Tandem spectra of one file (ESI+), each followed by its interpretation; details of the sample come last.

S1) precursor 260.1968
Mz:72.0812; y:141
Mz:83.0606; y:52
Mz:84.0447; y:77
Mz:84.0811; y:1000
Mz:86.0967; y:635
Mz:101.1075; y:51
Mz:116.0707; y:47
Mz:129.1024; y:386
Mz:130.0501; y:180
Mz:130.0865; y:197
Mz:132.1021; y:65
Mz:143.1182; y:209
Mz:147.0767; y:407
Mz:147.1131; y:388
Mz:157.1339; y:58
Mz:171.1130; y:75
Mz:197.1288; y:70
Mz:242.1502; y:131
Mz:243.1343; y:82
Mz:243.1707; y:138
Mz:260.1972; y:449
Likely H-Lys-Leu-OH, CC(C)CC(NC(=O)C(N)CCCCN)C(=O)O or a close isomer (C12H25N3O3, [M+H]+). Class: Carboxylic acids and derivatives. Observed at 0.7 min.
Peaks: 72.0812: C4H10N+; 83.0606: C4H7N2+; 84.0447: C4H6NO+; 84.0811: C5H10N+; 86.0967: C5H12N+; 101.1075: C5H13N2+; 116.0707: C5H10NO2+; 129.1024: C6H13N2O+; 130.0501: C5H8NO3+; 130.0865: C6H12NO2+; 132.1021: C6H14NO2+; 143.1182: C7H15N2O+; 147.0767: C5H11N2O3+; 147.1131: C6H15N2O2+; 157.1339: C8H17N2O+; 171.1130: C8H15N2O2+ loss of C4H11NO; 197.1288: C10H17N2O2+ loss of C2H9NO; 243.1707: C12H23N2O3+ loss of NH3; 260.1972: C12H26N3O3+ precursor
Candidates for C12H25N3O3 [M+H]+, with the chance of each: Lysyl-Isoleucine, CCC(C)C(NC(=O)C(N)CCCCN)C(=O)O, p=0.09; isoleucyl-lysine, CCC(C)C(N)C(=O)NC(CCCCN)C(=O)O, p=0.05; H-Lys-Leu-OH, CC(C)CC(NC(=O)C(N)CCCCN)C(=O)O, p=0.05; 6-amino-2-(2-aminohexanoylamino)hexanoic acid, CCCCC(N)C(=O)NC(CCCCN)C(=O)O, p=0.03; something else, p=0.78

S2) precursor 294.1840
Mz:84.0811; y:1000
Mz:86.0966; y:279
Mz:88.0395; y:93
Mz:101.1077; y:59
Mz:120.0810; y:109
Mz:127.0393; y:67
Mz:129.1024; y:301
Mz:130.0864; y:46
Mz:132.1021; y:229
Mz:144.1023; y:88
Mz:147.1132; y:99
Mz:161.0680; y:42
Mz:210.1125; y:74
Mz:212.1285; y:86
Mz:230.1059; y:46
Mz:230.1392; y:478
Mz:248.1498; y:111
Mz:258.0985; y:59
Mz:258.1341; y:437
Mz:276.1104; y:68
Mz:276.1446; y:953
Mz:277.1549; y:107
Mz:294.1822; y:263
Low-mass fragments fit 147.1132 C6H15N2O2+, 144.1023 C7H14NO2+, 132.1021 C6H14NO2+, 129.1024 C6H13N2O+, 120.0810 C8H10N+, 101.1077 C5H13N2+, 88.0395 C3H6NO2+, 86.0966 C5H12N+, 84.0811 C5H10N+. No formula scored well. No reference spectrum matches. Observed at 0.9 min.

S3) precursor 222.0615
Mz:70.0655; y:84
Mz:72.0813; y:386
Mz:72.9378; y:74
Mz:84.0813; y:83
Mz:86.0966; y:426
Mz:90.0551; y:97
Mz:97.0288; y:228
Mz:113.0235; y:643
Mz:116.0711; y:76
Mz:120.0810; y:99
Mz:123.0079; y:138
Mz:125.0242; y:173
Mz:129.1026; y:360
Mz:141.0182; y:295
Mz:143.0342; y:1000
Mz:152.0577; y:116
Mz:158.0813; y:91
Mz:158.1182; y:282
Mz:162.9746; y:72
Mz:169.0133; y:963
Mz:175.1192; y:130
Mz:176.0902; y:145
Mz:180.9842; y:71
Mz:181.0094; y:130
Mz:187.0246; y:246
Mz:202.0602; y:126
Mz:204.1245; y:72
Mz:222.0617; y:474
Tentative composition C7H12NO7+. This spectrum alone may not be enough to confirm it. Observed at 0.9 min.
Peaks: 97.0288: C5H5O2+; 113.0235: C5H5O3+; 125.0242: C6H5O3+ loss of CH7NO4; 141.0182: C6H5O4+ loss of CH7NO3; 143.0342: C6H7O4+ loss of CH5NO3; 169.0133: C7H5O5+ loss of 2 H2O + NH3; 187.0246: C7H7O6+ loss of H2O + NH3; 222.0617: C7H12NO7+ precursor

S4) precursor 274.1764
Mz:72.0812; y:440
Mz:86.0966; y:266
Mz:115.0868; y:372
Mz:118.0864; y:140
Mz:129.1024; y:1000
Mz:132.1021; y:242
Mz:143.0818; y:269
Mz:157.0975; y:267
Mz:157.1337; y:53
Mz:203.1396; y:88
C12H24N3O4+; most likely C12H23N3O4 as [M+H]+. No structure assigned. This scan alone may not settle the call. Observed at 1.2 min.
Peaks: 72.0812: C4H10N+; 86.0966: C5H12N+; 115.0868: C5H11N2O+; 118.0864: C5H12NO2+; 129.1024: C6H13N2O+; 132.1021: C6H14NO2+; 143.0818: C6H11N2O2+; 157.0975: C7H13N2O2+; 157.1337: C8H17N2O+; 203.1396: C9H19N2O3+ loss of C3H5NO

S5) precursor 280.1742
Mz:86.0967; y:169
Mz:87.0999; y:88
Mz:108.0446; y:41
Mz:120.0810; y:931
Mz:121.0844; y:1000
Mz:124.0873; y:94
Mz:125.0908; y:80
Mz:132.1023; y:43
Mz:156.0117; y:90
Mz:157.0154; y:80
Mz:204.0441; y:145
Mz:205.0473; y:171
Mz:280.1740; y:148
The ion is C15H23N2O3+. The selected precursor is its M+1 isotope peak. Observed at 3.8 min.

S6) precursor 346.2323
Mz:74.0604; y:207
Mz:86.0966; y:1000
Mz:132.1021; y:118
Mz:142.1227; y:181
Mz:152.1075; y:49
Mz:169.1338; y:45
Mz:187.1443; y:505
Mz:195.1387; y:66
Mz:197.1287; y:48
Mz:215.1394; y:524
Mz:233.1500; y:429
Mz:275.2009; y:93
[M+H]+ of C16H31N3O5; a weak lead is Thr-Leu-Ile, CCC(C)C(NC(=O)C(CC(C)C)NC(=O)C(N)C(C)O)C(=O)O or something close to it. Class: Polypeptides. Observed at 4.0 min.
Peaks: 74.0604: C3H8NO+; 86.0966: C5H12N+; 132.1021: C6H14NO2+; 142.1227: C8H16NO+; 152.1075: C9H14NO+; 169.1338: C9H17N2O+; 187.1443: C9H19N2O2+; 195.1387: C12H19O2+; 197.1287: C10H17N2O2+; 215.1394: C10H19N2O3+; 233.1500: C10H21N2O4+
Candidates for C16H31N3O5 [M+H]+, with the chance of each: Thr-Ile-Ile, CCC(C)C(NC(=O)C(NC(=O)C(N)C(C)O)C(C)CC)C(=O)O, p=0.13; Thr-Ile-Leu, CCC(C)C(NC(=O)C(N)C(C)O)C(=O)NC(CC(C)C)C(=O)O, p=0.07; Thr-Leu-Ile, CCC(C)C(NC(=O)C(CC(C)C)NC(=O)C(N)C(C)O)C(=O)O, p=0.05; something else, p=0.75

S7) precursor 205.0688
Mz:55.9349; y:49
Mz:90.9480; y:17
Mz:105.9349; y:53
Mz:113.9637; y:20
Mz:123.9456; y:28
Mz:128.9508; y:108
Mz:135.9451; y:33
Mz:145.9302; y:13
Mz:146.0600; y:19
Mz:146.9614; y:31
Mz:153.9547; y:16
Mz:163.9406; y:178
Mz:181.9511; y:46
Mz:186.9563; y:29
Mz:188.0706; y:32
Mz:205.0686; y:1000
Tentative composition C6H14NaO6+. Observed at 4.2 min.

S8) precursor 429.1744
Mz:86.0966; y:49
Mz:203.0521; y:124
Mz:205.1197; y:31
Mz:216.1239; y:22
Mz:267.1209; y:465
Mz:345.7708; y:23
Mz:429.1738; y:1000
Mass differences fit C6H10O5 to 267.1209. Low-mass fragments fit 86.0966 C5H12N+. No formula scored well. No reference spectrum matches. Observed at 5.5 min.

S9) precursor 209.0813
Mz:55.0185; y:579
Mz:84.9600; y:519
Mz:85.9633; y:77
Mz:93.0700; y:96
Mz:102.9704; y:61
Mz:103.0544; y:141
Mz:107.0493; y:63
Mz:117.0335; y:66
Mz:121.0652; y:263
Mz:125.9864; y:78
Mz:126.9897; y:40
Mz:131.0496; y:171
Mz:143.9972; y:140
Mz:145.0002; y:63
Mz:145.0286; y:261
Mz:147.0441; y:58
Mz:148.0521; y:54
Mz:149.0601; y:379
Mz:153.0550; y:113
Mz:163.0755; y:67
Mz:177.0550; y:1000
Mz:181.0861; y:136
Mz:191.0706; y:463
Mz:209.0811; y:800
Likely Sinapaldehyde, COc1cc(C=CC=O)cc(OC)c1O or a close isomer (C11H12O4, [M+H]+). Observed at 5.8 min.
Peaks: 55.0185: C3H3O+; 93.0700: C7H9+; 103.0544: C8H7+; 107.0493: C7H7O+; 117.0335: C8H5O+ loss of C3H8O3; 121.0652: C8H9O+ loss of C3H4O3; 131.0496: C9H7O+ loss of C2H6O3; 145.0286: C9H5O2+ loss of C2H8O2; 147.0441: C9H7O2+ loss of C2H6O2; 149.0601: C9H9O2+ loss of C2H4O2; 153.0550: C8H9O3+ loss of C3H4O; 163.0755: C10H11O2+ loss of CH2O2; 177.0550: C10H9O3+ loss of CH4O; 181.0861: C10H13O3+ loss of CO; 191.0706: C11H11O3+ loss of H2O; 209.0811: C11H13O4+ precursor
Candidates for C11H12O4 [M+H]+, with the chance of each: Sinapaldehyde, COc1cc(C=CC=O)cc(OC)c1O, p=0.27; COc1cc(C2(C=O)CC2)cc(O)c1O, p=0.08; something else, p=0.65

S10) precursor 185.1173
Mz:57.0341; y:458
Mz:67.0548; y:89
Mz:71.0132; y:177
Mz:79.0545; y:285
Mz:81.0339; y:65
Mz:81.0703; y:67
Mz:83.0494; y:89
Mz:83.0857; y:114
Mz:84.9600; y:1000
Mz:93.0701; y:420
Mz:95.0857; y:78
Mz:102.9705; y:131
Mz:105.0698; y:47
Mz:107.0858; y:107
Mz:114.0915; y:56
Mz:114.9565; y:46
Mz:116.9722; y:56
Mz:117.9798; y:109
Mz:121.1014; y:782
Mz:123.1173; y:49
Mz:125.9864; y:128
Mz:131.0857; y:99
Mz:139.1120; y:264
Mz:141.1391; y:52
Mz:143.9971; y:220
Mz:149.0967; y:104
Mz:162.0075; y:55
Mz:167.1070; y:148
C10H17O3+; most likely C10H16O3 as [M+H]+. No structure assigned. Observed at 7.0 min.
Peaks: 57.0341: C3H5O+; 67.0548: C5H7+; 71.0132: C3H3O2+; 79.0545: C6H7+; 81.0339: C5H5O+; 81.0703: C6H9+; 83.0494: C5H7O+; 83.0857: C6H11+; 93.0701: C7H9+ loss of C3H8O3; 95.0857: C7H11+ loss of C3H6O3; 105.0698: C8H9+ loss of C2H8O3; 107.0858: C8H11+ loss of C2H6O3; 121.1014: C9H13+ loss of CH2O2 + H2O; 123.1173: C9H15+ loss of CH2O3; 131.0857: C10H11+ loss of 3 H2O; 139.1120: C9H15O+ loss of CH2O2; 149.0967: C10H13O+ loss of 2 H2O; 167.1070: C10H15O2+ loss of H2O

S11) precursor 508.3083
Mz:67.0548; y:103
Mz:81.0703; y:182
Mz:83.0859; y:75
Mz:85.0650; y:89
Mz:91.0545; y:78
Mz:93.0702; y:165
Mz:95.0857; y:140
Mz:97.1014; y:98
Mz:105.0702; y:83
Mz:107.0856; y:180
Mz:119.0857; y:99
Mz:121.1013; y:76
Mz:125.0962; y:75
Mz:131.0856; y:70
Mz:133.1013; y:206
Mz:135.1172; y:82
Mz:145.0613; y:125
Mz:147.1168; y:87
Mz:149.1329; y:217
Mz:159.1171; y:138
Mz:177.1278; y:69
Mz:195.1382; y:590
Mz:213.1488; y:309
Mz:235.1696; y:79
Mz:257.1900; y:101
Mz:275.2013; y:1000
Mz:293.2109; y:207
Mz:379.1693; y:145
Low-mass fragments fit 159.1171 C12H15+, 149.1329 C11H17+, 147.1168 C11H15+, 145.0613 C5H9N2O3+, 135.1172 C10H15+, 133.1013 C10H13+, 131.0856 C10H11+, 125.0962 C8H13O+, 121.1013 C9H13+, 119.0857 C9H11+, 107.0856 C8H11+, 105.0702 C8H9+, 97.1014 C7H13+, 95.0857 C7H11+, 93.0702 C7H9+, 91.0545 C7H7+, 85.0650 C5H9O+, 83.0859 C6H11+, 81.0703 C6H9+, 67.0548 C5H7+. Formula candidates: C31H42NO5+ (91% of fragment height). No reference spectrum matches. Observed at 7.1 min.

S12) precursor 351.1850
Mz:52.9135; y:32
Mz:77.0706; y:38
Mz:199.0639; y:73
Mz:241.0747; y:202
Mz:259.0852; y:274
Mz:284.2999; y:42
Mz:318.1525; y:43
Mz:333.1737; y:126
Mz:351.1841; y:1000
Mass differences fit H2O to 333.1737. Low-mass fragments fit 77.0706 C2H9N2O+. No formula scored well. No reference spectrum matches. Observed at 9.9 min.

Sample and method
Instrument: Q Exactive
Study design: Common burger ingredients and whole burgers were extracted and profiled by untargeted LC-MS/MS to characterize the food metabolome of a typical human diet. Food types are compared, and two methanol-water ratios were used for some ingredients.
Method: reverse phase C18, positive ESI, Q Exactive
Extract: methanol-water 1:1
Material: Lettuce
Study: Burger ingredients common human diet
